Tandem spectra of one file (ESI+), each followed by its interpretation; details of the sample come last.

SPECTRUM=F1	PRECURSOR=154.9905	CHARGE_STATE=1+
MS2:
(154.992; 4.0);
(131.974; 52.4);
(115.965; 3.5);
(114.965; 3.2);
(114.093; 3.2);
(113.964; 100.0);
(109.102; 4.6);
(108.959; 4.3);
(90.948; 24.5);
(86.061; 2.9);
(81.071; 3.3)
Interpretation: Probably not a sample metabolite as such: iron adduct ion, FeC4H7N2O+. Estimated probability 0.92. It comes off at 282 s.

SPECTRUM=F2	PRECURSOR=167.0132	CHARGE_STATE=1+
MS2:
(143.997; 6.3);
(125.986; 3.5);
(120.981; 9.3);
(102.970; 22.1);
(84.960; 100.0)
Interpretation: Reads as inorganic or metal-containing ion. Estimated probability 0.80. It comes off at 273 s.

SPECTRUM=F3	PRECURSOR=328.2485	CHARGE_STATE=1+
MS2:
(275.200; 16.4) C18H27O2+ loss of 2 H2O + NH3;
(207.124; 7.5);
(174.992; 12.7);
(173.120; 9.4);
(163.112; 5.1) C11H15O+ loss of C7H19NO3;
(147.117; 9.8) C11H15+ loss of C7H19NO4;
(145.101; 7.7) C11H13+ loss of C7H21NO4;
(137.096; 8.4) C9H13O+ loss of C9H21NO3;
(135.117; 8.6) C10H15+ loss of C8H19NO4;
(133.101; 15.6) C10H13+ loss of C8H21NO4;
(131.086; 6.5) C10H11+ loss of C8H23NO4;
(125.096; 5.7) C8H13O+;
(121.101; 16.6) C9H13+;
(119.086; 18.0) C9H11+;
(117.070; 5.1) C9H9+;
(109.101; 19.1) C8H13+;
(107.086; 20.3) C8H11+;
(105.070; 14.8) C8H9+;
(98.984; 100.0);
(97.101; 7.0) C7H13+;
(97.065; 5.0) C6H9O+;
(95.086; 16.9) C7H11+;
(95.049; 6.9) C6H7O+;
(93.070; 32.1) C7H9+;
(91.054; 14.0) C7H7+;
(83.086; 7.4) C6H11+;
(81.070; 22.5) C6H9+;
(79.054; 16.7) C6H7+
Interpretation: Ion C18H34NO4+, likely [M+NH4]+ of C18H30O4; structure open. Estimated probability 0.94. It comes off at 279 s.

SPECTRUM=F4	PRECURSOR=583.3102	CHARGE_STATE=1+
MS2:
(583.310; 100.0) C28H48NaO11+ precursor;
(501.230; 0.5) C22H38NaO11+ loss of C6H10;
(500.218; 2.7);
(499.216; 10.5) C22H36NaO11+ loss of C6H12;
(441.218; 1.5);
(427.202; 0.5);
(422.264; 1.0);
(421.257; 3.7) C22H38NaO6+ loss of C6H10O5;
(331.104; 0.9) C14H19O9+;
(185.044; 0.6) C8H9O5+
Interpretation: Ion C28H48NaO11+, likely [M+Na]+ of C28H48O11; structure open. This ion alone may not settle the call. Estimated probability 0.87. It comes off at 267 s.

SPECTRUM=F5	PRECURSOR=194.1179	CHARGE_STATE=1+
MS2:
(194.118; 100.0) C11H16NO2+ precursor;
(178.050; 3.0);
(166.050; 1.8);
(150.055; 2.7) C8H8NO2+ loss of C3H8;
(136.048; 4.8);
(135.044; 50.7) C8H7O2+ loss of C3H9N;
(131.974; 8.0);
(130.017; 1.0);
(113.964; 15.9);
(110.060; 1.6);
(109.959; 1.0);
(107.049; 3.5) C7H7O+ loss of C4H9NO;
(95.049; 1.1);
(89.060; 1.6)
Interpretation: Best ion formula, uncertain: C11H16NO2+. Estimated probability 0.79. It comes off at 269 s.

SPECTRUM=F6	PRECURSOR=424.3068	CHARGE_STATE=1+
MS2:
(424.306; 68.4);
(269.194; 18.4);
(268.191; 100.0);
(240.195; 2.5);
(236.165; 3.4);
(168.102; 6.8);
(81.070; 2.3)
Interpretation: Tentative formulas, best first: C24H42NO5+, score 0.74. If C24H42NO5+: main product ions: 268.191 C15H26NO3+, 168.102 C9H14NO2+. It comes off at 266 s.

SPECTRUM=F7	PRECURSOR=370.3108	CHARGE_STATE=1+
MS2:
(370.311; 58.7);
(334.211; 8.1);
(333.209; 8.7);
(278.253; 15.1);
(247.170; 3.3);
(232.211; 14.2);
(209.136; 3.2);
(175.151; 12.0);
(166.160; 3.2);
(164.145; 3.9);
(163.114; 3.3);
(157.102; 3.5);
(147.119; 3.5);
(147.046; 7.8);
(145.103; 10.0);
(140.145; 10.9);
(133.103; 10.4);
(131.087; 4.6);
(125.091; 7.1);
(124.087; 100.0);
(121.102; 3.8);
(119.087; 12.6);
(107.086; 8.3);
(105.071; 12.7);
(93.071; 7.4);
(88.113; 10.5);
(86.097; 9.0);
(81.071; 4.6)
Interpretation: By mass alone: 124.087 C6H10N3+, 107.086 C8H11+, 93.071 C7H9+. It comes off at 274 s.

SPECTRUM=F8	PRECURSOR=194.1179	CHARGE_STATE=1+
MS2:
(194.118; 100.0) C11H16NO2+ precursor;
(178.050; 3.9);
(166.050; 1.8);
(150.055; 2.8) C8H8NO2+ loss of C3H8;
(136.048; 4.9);
(135.044; 50.3) C8H7O2+ loss of C3H9N;
(131.974; 7.3);
(130.017; 1.3);
(113.964; 14.8);
(110.060; 1.2);
(107.049; 3.3) C7H7O+ loss of C4H9NO;
(89.060; 1.8)
Interpretation: Best ion formula, uncertain: C11H16NO2+. Estimated probability 0.79. It comes off at 275 s.

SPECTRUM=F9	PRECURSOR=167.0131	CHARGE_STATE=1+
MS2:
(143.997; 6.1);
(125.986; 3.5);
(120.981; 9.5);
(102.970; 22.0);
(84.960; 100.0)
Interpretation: Reads as inorganic or metal-containing ion. Estimated probability 0.80. It comes off at 267 s.

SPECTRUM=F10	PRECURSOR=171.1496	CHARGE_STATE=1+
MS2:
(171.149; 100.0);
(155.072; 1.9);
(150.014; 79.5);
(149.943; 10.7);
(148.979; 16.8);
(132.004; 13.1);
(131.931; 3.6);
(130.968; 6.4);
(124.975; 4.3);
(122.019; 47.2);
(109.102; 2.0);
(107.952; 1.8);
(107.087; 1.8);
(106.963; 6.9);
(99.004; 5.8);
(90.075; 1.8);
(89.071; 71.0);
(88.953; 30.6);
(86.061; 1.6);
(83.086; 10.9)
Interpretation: Best ion formula, uncertain: C9H19N2O+. This spectrum alone may not be enough to confirm it. Some main peaks are unassigned, so the spectrum may be mixed. It comes off at 271 s.

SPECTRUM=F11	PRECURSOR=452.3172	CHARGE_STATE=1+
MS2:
(452.323; 44.4);
(385.203; 11.4);
(287.202; 15.8) C19H27O2+ loss of C10H15NO;
(280.191; 12.5) C16H26NO3+ loss of C13H16;
(244.170; 37.5) C16H22NO+;
(222.157; 16.0);
(221.154; 100.0) C14H21O2+;
(218.155; 25.8) C14H20NO+;
(203.144; 34.0) C14H19O+;
(183.117; 20.6) C14H15+;
(171.117; 17.9) C13H15+;
(169.101; 12.9) C13H13+;
(166.123; 20.6) C10H16NO+;
(165.091; 81.0) C10H13O2+;
(164.107; 22.9) C10H14NO+;
(157.102; 35.5) C12H13+;
(152.107; 15.8) C9H14NO+;
(147.081; 29.9) C10H11O+;
(145.102; 14.2) C11H13+;
(143.086; 12.6) C11H11+;
(140.107; 23.8) C8H14NO+;
(135.082; 11.2);
(121.065; 12.5) C8H9O+;
(119.086; 25.2) C9H11+;
(105.070; 30.9) C8H9+;
(100.076; 43.5) C5H10NO+;
(95.086; 12.0) C7H11+;
(93.070; 15.6) C7H9+
Interpretation: Best ion formula, uncertain: C29H42NO3+. A better scan would help confirm this. Estimated probability 0.59. It comes off at 263 s.

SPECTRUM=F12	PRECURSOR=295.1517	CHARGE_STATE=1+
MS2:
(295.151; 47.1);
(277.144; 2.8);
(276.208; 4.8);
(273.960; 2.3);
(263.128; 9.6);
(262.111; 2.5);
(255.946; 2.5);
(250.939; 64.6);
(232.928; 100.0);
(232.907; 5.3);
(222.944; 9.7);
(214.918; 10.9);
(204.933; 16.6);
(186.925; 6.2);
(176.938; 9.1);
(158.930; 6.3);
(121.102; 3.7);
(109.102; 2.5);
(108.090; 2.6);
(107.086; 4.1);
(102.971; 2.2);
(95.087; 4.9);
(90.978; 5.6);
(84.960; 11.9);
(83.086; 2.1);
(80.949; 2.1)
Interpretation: Ion C14H24NaO5+, likely [M+Na]+ of C14H24O5; structure open. Some main peaks are unassigned, so the spectrum may be mixed. It comes off at 268 s.

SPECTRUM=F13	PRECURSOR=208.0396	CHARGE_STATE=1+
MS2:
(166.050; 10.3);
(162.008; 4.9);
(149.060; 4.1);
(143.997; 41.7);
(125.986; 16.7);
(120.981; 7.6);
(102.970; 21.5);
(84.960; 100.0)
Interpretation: Probably not a sample metabolite as such: calcium adduct ion, CaC7H10N3O2+. Estimated probability 0.80. It comes off at 265 s.

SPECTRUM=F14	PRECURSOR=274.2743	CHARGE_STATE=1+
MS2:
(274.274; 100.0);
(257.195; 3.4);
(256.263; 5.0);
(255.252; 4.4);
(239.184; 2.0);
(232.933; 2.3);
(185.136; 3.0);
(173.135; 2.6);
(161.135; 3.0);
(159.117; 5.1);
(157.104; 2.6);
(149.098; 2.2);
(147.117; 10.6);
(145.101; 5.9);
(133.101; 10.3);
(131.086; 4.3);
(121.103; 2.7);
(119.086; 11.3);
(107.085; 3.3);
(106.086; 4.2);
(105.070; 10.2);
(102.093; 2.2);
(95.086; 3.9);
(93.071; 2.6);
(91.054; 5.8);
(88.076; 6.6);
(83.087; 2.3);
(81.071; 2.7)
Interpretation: The ion is C16H36NO2+. It comes off at 271 s.

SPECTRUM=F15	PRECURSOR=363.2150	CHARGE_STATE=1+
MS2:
(363.215; 100.0) C19H32NaO5+ precursor;
(277.145; 2.1);
(276.206; 1.5);
(275.201; 14.6) C18H27O2+ loss of CH5NaO3;
(257.193; 1.7);
(195.141; 2.4);
(189.114; 1.3);
(177.129; 1.0);
(173.118; 14.9) C9H17O3+ loss of C10H15NaO2;
(155.109; 4.1);
(149.097; 1.4) C10H13O+;
(149.025; 1.1);
(147.119; 2.2);
(145.103; 2.1);
(135.118; 1.7);
(133.103; 3.2);
(131.087; 1.7);
(125.098; 3.0);
(119.087; 3.1);
(109.101; 6.9) C8H13+;
(107.086; 5.5) C8H11+;
(105.070; 3.4) C8H9+;
(97.102; 1.0) C7H13+;
(95.087; 3.0) C7H11+;
(93.071; 2.7) C7H9+;
(90.978; 2.8);
(83.086; 1.1) C6H11+;
(81.070; 5.1) C6H9+
Interpretation: Ion C19H32NaO5+, likely [M+Na]+ of C19H32O5; structure open. A better scan would help confirm this. Estimated probability 0.87. It comes off at 267 s.

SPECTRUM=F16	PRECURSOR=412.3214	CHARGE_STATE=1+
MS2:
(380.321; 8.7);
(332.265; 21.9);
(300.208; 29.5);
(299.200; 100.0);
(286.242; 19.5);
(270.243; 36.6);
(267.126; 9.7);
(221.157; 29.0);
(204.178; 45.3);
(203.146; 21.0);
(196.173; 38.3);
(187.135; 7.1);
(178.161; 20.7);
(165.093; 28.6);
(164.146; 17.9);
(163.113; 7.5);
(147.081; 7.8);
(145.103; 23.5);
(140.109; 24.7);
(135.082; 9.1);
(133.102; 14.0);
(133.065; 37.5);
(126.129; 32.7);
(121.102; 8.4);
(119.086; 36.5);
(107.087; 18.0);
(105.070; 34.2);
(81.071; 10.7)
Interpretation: The ion is C27H42NO2+. It comes off at 275 s.

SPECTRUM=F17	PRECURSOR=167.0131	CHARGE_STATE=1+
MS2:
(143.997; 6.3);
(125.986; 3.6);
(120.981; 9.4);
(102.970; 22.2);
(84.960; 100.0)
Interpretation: Reads as inorganic or metal-containing ion. Estimated probability 0.80. It comes off at 279 s.

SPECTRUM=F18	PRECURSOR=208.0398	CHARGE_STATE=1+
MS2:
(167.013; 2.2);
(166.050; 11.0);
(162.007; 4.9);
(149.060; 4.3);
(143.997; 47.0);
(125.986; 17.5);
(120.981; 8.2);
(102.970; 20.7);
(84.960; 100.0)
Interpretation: Probably not a sample metabolite as such: calcium adduct ion, CaC7H10N3O2+. Estimated probability 0.80. It comes off at 272 s.

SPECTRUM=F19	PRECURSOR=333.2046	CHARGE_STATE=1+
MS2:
(333.203; 100.0) C18H30NaO4+ precursor;
(316.201; 3.1) C18H29NaO3+•;
(315.194; 6.5) C18H28NaO3+ loss of H2O;
(275.202; 0.9);
(247.135; 3.9);
(222.039; 1.5);
(161.099; 0.8);
(145.103; 1.1);
(133.102; 1.3);
(121.102; 1.5) C9H13+;
(119.087; 0.7);
(112.077; 1.0);
(109.102; 0.8) C8H13+;
(107.086; 1.3) C8H11+;
(105.071; 1.4) C8H9+;
(95.087; 3.3) C7H11+;
(93.071; 1.4) C7H9+;
(91.055; 1.1) C7H7+;
(90.978; 1.0);
(81.071; 1.6) C6H9+;
(80.949; 0.8);
(79.055; 1.3) C6H7+
Interpretation: Ion C18H30NaO4+, likely [M+Na]+ of C18H30O4; structure open. Estimated probability 0.79. It comes off at 272 s.

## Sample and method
Species: Zea mays
Acquired on: Q-Exactive
Preparation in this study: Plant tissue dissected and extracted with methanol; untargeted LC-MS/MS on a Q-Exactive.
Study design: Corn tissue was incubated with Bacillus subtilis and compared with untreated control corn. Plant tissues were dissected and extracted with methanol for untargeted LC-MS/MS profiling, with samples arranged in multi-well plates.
Treatment: untreated control
Extract: methanol
Material: corn plant tissue
Title: Corn-Bacillus Interaction V
Keywords: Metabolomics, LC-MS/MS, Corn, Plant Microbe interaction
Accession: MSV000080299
